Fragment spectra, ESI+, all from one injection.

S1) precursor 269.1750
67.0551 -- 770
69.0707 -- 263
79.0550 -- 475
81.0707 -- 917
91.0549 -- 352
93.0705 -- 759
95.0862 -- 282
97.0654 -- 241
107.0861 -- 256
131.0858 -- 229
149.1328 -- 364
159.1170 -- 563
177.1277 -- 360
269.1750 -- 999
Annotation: By mass alone: 149.1328 C11H17+, 107.0861 C8H11+, 97.0654 C6H9O+, 95.0862 C7H11+, 93.0705 C7H9+, 91.0549 C7H7+, 81.0707 C6H9+, 79.0550 C6H7+. CE 27.5.

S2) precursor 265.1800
55.0551 -- 451 "C4H7+"
67.0551 -- 554 "C5H7+"
69.0708 -- 424 "C5H9+"
79.0550 -- 885 "C6H7+"
81.0707 -- 490 "C6H9+"
91.0548 -- 412 "C7H7+"
93.0705 -- 661 "C7H9+"
95.0861 -- 349 "C7H11+"
107.0860 -- 504 "C8H11+"
119.0859 -- 398 "C9H11+"
131.0858 -- 474 "C10H11+"
143.0703 -- 324 "C7H11O3+"
149.0963 -- 999 "C10H13O+"
201.1639 -- 776 "C15H21+ loss of CH2O2 + H2O"
Annotation: A weak lead: FA 16:4;O, C16H24O3, [M+H]+. Confidence 0.55. CE 27.5.

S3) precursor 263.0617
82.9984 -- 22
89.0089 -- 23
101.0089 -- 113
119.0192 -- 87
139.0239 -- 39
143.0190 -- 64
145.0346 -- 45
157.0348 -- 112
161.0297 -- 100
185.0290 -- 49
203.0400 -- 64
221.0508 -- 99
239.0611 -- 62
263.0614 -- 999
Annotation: Precursor loses C2H2O to 221.0508, C2H4O2 to 203.0400, C6H10O5 to 101.0089, C6H12O6 to 82.9984. CE 27.5.

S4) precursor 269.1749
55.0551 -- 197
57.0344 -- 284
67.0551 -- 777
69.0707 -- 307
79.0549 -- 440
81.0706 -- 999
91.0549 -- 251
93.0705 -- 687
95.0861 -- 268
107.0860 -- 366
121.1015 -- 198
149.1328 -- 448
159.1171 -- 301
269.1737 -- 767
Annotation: By mass alone: 149.1328 C11H17+, 121.1015 C9H13+, 107.0860 C8H11+, 95.0861 C7H11+, 93.0705 C7H9+, 91.0549 C7H7+, 81.0706 C6H9+, 79.0549 C6H7+. CE 27.5.

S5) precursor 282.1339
55.0551 -- 150 "C4H7+"
83.0500 -- 137 "C5H7O+"
101.0602 -- 223 "C5H9O2+"
119.0495 -- 332 "C8H7O+"
120.0812 -- 125 "C8H10N+"
123.0444 -- 575 "C7H7O2+"
147.0442 -- 232 "C9H7O2+"
148.0394 -- 130 "C8H6NO2+"
152.0569 -- 999
165.0549 -- 708 "C9H9O3+"
218.1177 -- 253 "C13H16NO2+ loss of CH2O2 + H2O"
236.1283 -- 543 "C13H18NO3+ loss of CH2O2"
265.1074 -- 161 "C14H17O5+ loss of NH3"
282.1331 -- 161 "C14H20NO5+ precursor"
Annotation: Ion C14H20NO5+, likely [M+H]+ of C14H19NO5; structure open. Likely class: Carboxylic acids and derivatives. Confidence 0.93. CE 27.5.
Structure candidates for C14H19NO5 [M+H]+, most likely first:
- CC(C)C(NC(Cc1ccc(O)cc1)C(=O)O)C(=O)O (0.16)
- O=C(O)CCCCNC(Cc1ccc(O)cc1)C(=O)O (in silico) (0.13)
- other (0.71)

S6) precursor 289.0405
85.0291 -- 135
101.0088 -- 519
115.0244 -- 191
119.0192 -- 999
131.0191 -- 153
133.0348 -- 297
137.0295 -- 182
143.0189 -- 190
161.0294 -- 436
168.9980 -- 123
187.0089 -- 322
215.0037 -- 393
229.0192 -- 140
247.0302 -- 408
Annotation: Precursor loses C2H2O to 247.0302, C2H4O2 to 229.0192. By mass alone: 85.0291 C4H5O2+. CE 27.5.

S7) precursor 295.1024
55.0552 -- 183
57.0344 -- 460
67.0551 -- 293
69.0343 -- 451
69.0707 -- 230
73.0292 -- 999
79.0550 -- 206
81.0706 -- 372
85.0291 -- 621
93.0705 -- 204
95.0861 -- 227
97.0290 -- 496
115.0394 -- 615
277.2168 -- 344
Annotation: Precursor loses C6H12O6 to 115.0394. By mass alone: 115.0394 C5H7O3+, 97.0290 C5H5O2+, 95.0861 C7H11+, 93.0705 C7H9+, 85.0291 C4H5O2+, 81.0706 C6H9+, 79.0550 C6H7+. CE 27.5.

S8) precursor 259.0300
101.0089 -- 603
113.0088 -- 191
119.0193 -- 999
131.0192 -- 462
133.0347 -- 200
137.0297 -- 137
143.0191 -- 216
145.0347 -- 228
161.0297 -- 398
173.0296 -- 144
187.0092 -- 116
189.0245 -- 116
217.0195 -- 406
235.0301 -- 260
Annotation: Precursor loses C2H2O to 217.0195, C3H2O3 to 173.0296. CE 27.5.

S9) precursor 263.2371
67.0551 -- 801 "C5H7+"
69.0707 -- 170 "C5H9+"
79.0550 -- 209 "C6H7+"
81.0706 -- 999 "C6H9+"
83.0862 -- 158 "C6H11+"
91.0548 -- 168 "C7H7+"
93.0705 -- 232 "C7H9+"
95.0861 -- 843 "C7H11+"
109.1016 -- 495 "C8H13+"
121.1015 -- 172 "C9H13+"
123.1171 -- 214 "C9H15+"
133.1014 -- 158 "C10H13+"
245.2266 -- 443 "C18H29+ loss of H2O"
263.2371 -- 957 "C18H31O+ precursor"
Annotation: Composition C18H31O+; not identified further. Likely class: Fatty Acyls. Confidence 1.00. CE 27.5.

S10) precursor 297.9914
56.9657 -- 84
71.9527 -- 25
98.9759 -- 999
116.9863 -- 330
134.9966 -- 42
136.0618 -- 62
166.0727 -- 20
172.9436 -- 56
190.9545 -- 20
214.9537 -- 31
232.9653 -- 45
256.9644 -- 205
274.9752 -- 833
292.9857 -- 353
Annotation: Reads as inorganic or metal-containing ion. Confidence 0.80. CE 27.5.

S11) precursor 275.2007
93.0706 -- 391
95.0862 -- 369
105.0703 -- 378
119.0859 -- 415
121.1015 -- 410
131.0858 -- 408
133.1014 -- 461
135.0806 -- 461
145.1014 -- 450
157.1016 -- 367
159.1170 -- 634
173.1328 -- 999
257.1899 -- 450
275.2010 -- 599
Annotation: Precursor loses H2O to 257.1899. By mass alone: 173.1328 C13H17+, 159.1170 C12H15+, 157.1016 C12H13+, 145.1014 C11H13+, 135.0806 C9H11O+, 133.1014 C10H13+, 131.0858 C10H11+, 121.1015 C9H13+, 119.0859 C9H11+, 105.0703 C8H9+, 95.0862 C7H11+, 93.0706 C7H9+. CE 27.5.

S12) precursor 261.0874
70.0659 -- 42 "C4H8N+"
74.0245 -- 83 "C2H4NO2+"
84.0815 -- 66
85.0291 -- 88 "C4H5O2+"
86.0971 -- 140
102.0555 -- 127 "C4H8NO2+"
115.0546 -- 55 "C9H7+"
130.0651 -- 44 "C9H8N+"
132.1023 -- 89
142.0654 -- 197 "C10H8N+"
145.0762 -- 264 "C9H9N2+"
170.0602 -- 936 "C11H8NO+ loss of C2H5NO3"
188.0708 -- 999 "C11H10NO2+ loss of C2H3NO2"
215.0339 -- 61 "C12H7O4+ loss of CH6N2"
Annotation: [M+H]+ of C13H12N2O4; best candidate, uncertain: O=C(O)C1Cc2c([nH]c3ccccc23)C(C(=O)O)N1. Confidence 0.70. CE 27.5.
Structure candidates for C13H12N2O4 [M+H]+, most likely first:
- O=C(O)C1Cc2c([nH]c3ccccc23)C(C(=O)O)N1 (0.70)
- other (0.30)

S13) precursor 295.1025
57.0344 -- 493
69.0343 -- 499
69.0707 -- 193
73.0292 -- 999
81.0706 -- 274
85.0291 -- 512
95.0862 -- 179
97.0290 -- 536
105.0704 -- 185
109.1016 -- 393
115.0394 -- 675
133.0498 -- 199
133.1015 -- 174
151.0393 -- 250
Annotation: Precursor loses C6H10O5 to 133.0498, C6H12O6 to 115.0394. By mass alone: 133.0498 C5H9O4+, 115.0394 C5H7O3+, 97.0290 C5H5O2+, 95.0862 C7H11+, 85.0291 C4H5O2+, 81.0706 C6H9+. CE 27.5.

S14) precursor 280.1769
55.0552 -- 16
81.0707 -- 28
84.0813 -- 26
86.0970 -- 22
109.0513 -- 25
120.0812 -- 22
129.1024 -- 18
133.0511 -- 22
149.0237 -- 29
150.0269 -- 31
150.0775 -- 999 "C6H8N5+"
162.0220 -- 20
248.1508 -- 289 "C12H18N5O+ loss of CH4O"
280.1769 -- 622 "C13H22N5O2+ precursor"
Annotation: Ion formula probably C13H22N5O2+. Confidence 0.58. CE 27.5.

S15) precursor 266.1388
57.0708 -- 71 "C4H9+"
67.0551 -- 108 "C5H7+"
84.0815 -- 251 "C5H10N+"
85.0655 -- 346 "C5H9O+"
91.0548 -- 86 "C7H7+"
119.0494 -- 98 "C8H7O+"
123.0443 -- 113 "C7H7O2+"
136.0619 -- 999
149.0599 -- 96 "C9H9O2+"
150.0775 -- 261 "C5H12NO4+"
165.0548 -- 273 "C9H9O3+"
220.1333 -- 420 "C13H18NO2+ loss of CH2O2"
248.1506 -- 68
266.1384 -- 419 "C14H20NO4+ precursor"
Annotation: Composition C14H20NO4+; not identified further. Confidence 1.00. CE 27.5.

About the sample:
Source given for the study: Solanum nigrum
Instrument: Q Exactive
Data set: Reference metabolome of Solanum nigrum, several tissues, redundant spectra removed
